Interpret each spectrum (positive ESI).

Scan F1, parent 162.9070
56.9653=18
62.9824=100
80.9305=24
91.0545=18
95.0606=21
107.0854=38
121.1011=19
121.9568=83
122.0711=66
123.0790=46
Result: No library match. No confident formula. Elutes at 2092 s.

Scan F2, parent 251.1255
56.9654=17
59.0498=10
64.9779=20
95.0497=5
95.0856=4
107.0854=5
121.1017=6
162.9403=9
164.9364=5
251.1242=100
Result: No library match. No confident formula. Small ions: 107.0854 C8H11+, 95.0856 C7H11+. Elutes at 2088 s.

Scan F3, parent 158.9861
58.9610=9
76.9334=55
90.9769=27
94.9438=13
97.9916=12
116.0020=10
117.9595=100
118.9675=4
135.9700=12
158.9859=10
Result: Likely inorganic or metal-containing ion. Elutes at 2090 s.

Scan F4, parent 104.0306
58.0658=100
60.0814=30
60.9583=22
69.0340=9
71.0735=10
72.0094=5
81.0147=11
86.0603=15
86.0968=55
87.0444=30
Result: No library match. No confident formula. Elutes at 2091 s.

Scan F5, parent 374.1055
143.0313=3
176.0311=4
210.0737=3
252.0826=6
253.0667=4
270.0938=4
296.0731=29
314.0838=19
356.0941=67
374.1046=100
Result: C13H21NNaO10+; most likely C13H21NO10 as [M+Na]+. No structure assigned. Elutes at 2088 s.

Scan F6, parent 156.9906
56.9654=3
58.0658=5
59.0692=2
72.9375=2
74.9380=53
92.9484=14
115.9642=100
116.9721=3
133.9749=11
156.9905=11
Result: Likely inorganic or metal-containing ion. Elutes at 2093 s.

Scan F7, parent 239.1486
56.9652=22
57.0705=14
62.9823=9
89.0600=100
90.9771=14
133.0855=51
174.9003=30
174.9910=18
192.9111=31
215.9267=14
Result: Tentatively pentaethylene glycol, OCCOCCOCCOCCOCCO (C10H22O6, [M+H]+). Elutes at 2090 s.
Peaks: 57.0705 C4H9+ (C6H14O6 lost); 89.0600 C4H9O2+ (C6H14O4 lost); 133.0855 C6H13O3+ (C4H10O3 lost)
Possible structures for C10H22O6 [M+H]+ (probability): pentaethylene glycol, OCCOCCOCCOCCOCCO (63%); other (37%)

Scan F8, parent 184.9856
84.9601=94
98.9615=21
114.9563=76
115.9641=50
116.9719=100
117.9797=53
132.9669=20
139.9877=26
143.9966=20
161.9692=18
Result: Likely inorganic or metal-containing ion. Elutes at 2094 s.

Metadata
Acquired on: Q Exactive Plus
Study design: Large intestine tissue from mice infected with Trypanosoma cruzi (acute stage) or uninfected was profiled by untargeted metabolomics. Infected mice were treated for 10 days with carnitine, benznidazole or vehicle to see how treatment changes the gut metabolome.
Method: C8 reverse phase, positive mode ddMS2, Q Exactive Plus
Run type: blank
Dataset: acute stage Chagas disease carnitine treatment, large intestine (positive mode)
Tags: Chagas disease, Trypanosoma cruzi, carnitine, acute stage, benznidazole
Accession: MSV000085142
